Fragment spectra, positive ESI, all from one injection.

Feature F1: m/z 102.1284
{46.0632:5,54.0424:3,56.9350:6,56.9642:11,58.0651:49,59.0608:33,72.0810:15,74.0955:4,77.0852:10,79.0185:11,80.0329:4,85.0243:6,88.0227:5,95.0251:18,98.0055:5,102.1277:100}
Small ions: 74.0955 C4H12N+, 72.0810 C4H10N+, 58.0651 C3H8N+. tR 549 s.

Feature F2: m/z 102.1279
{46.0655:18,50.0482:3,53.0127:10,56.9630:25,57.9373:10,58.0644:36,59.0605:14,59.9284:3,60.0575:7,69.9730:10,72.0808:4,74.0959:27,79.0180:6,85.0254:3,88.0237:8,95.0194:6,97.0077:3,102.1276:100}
[M+H]+ of C6H15N; best candidate, uncertain: Triethylamine, CCN(CC)CC. tR 550 s.

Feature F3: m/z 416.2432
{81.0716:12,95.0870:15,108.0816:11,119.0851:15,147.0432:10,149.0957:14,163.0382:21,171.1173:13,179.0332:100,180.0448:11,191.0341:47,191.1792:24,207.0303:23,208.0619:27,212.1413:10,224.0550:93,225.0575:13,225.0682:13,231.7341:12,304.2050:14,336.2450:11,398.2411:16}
Best ion formula, uncertain: C24H34NO5+. tR 552 s.
Peak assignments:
  119.0851 C9H11+
  147.0432 C9H7O2+
  149.0957 C10H13O+
  163.0382 C9H7O3+
  171.1173 C13H15+
  179.0332 C9H7O4+
  191.0341 C10H7O4+
  191.1792 C14H23+
  224.0550 C10H10NO5+
  304.2050 C22H26N+

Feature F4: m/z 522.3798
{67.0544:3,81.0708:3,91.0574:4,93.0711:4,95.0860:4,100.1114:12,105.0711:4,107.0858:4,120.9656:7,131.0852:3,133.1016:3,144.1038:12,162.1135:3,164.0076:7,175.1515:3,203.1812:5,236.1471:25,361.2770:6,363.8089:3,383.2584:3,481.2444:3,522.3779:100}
Best ion formula, uncertain: C30H52NO6+. A better scan would help confirm this. tR 552 s.

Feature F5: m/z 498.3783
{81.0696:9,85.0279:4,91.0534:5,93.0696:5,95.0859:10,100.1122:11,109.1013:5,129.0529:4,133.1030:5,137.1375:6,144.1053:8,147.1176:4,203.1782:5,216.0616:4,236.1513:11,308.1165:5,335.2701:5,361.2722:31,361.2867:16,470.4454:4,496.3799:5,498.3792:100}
Best ion formula, uncertain: C28H52NO6+. A better scan would help confirm this. tR 553 s.

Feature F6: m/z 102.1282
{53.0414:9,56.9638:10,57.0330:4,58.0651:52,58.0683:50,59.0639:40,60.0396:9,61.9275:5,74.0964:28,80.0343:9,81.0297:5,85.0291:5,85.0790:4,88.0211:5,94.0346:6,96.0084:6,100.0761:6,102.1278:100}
Composition C6H16N+; not identified further. A better scan would help confirm this. tR 562 s.

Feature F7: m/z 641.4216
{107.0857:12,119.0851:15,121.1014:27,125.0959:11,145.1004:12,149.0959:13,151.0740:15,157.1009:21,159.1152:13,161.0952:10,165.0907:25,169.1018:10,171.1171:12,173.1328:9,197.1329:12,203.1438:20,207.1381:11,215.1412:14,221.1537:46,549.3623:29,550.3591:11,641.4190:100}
Composition C42H57O5+; not identified further. tR 563 s.
Peak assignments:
  107.0857 C8H11+
  119.0851 C9H11+
  121.1014 C9H13+
  125.0959 C8H13O+
  145.1004 C11H13+
  149.0959 C10H13O+
  157.1009 C12H13+
  161.0952 C11H13O+
  165.0907 C10H13O2+
  169.1018 C13H13+
  171.1171 C13H15+
  173.1328 C13H17+
  197.1329 C15H17+
  203.1438 C14H19O+
  207.1381 C13H19O2+
  221.1537 C14H21O2+
  550.3591 C42H46+•
  641.4190 precursor
Possible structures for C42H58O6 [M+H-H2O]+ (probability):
  Fucoxanthin, CC(=O)OC1CC(C)(C)C(=C=CC(C)=CC=CC(C)=CC=CC=C(C)C=CC=C(C)C(=O)CC23OC2(C)CC(O)CC3(C)C)C(C)(O)C1: 0.23
  other: 0.77

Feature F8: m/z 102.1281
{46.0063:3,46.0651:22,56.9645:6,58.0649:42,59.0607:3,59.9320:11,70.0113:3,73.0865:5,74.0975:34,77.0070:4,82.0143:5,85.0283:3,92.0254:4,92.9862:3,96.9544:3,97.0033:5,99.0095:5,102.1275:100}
Composition C6H16N+; not identified further. A better scan would help confirm this. tR 564 s.

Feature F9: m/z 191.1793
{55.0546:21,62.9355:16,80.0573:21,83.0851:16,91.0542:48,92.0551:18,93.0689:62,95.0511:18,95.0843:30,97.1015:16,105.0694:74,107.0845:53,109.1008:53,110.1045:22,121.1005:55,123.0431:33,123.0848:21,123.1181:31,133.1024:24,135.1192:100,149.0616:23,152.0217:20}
Composition C14H23+; not identified further. tR 564 s.

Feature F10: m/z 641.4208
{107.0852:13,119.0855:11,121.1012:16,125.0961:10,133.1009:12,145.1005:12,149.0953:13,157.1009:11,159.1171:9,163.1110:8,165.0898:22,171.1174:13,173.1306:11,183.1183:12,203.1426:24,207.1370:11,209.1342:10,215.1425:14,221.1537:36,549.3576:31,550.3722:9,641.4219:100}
Composition C42H57O5+; not identified further. tR 564 s.
Peak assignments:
  107.0852 C8H11+
  119.0855 C9H11+
  121.1012 C9H13+
  125.0961 C8H13O+
  133.1009 C10H13+
  145.1005 C11H13+
  149.0953 C10H13O+
  157.1009 C12H13+
  159.1171 C12H15+
  163.1110 C11H15O+
  171.1174 C13H15+
  203.1426 C14H19O+
  207.1370 C13H19O2+
  215.1425 C15H19O+
  221.1537 C14H21O2+
  549.3576 C35H49O5+ (C7H8 lost)
  641.4219 precursor
Possible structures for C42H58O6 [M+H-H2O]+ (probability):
  Fucoxanthin, CC(=O)OC1CC(C)(C)C(=C=CC(C)=CC=CC(C)=CC=CC=C(C)C=CC=C(C)C(=O)CC23OC2(C)CC(O)CC3(C)C)C(C)(O)C1: 0.23
  other: 0.77

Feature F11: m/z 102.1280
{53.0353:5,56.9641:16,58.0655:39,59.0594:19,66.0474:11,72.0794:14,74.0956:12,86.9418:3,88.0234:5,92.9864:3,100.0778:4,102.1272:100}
Composition C6H16N+; not identified further. A better scan would help confirm this. tR 565 s.

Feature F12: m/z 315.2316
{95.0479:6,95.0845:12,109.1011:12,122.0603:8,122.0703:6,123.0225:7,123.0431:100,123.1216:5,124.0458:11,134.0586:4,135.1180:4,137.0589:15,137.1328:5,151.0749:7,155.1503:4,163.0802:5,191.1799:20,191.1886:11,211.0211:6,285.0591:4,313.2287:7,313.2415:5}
Best ion formula, uncertain: C21H31O2+. Another ion of the same compound would help confirm this. tR 569 s.
Peak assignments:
  109.1011 C8H13+
  123.0431 C7H7O2+
  137.0589 C8H9O2+
  137.1328 C10H17+
  151.0749 C9H11O2+
  191.1799 C14H23+

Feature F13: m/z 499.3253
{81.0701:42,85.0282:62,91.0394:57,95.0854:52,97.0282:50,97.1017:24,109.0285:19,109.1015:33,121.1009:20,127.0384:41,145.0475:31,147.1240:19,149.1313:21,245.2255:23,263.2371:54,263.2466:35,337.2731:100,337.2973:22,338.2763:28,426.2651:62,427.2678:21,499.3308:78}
Neutral losses: C6H10O5 to 337.2731. Small ions: 147.1240 C5H15N4O+, 121.1009 C9H13+, 109.1015 C8H13+, 109.0285 C6H5O2+, 97.1017 C7H13+, 95.0854 C7H11+, 91.0394 C3H7O3+, 85.0282 C4H5O2+, 81.0701 C6H9+. tR 570 s.

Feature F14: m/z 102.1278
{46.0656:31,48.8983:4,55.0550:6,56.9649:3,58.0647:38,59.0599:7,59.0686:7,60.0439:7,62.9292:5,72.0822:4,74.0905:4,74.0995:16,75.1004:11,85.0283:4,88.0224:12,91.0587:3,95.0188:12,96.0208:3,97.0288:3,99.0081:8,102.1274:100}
C6H16N+; most likely C6H15N as [M+H]+. No structure assigned. tR 575 s.

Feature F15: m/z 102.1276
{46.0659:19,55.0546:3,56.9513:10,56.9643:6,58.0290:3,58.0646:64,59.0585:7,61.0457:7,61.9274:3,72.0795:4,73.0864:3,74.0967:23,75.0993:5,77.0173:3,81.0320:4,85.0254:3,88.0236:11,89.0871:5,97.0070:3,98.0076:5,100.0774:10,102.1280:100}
[M+H]+ of C6H15N; best candidate, uncertain: Triethylamine, CCN(CC)CC. Class: Organonitrogen compounds. tR 577 s.
Peak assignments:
  46.0659 C2H8N+ (C4H8 lost)
  58.0646 C3H8N+ (C3H8 lost)
  74.0967 C4H12N+ (C2H4 lost)
  102.1280 precursor
Possible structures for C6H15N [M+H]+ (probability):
  Triethylamine, CCN(CC)CC: 0.63
  other: 0.37

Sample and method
Source: Dictyotales
Acquired on: UHPLC-ESI-MS qTof
Preparation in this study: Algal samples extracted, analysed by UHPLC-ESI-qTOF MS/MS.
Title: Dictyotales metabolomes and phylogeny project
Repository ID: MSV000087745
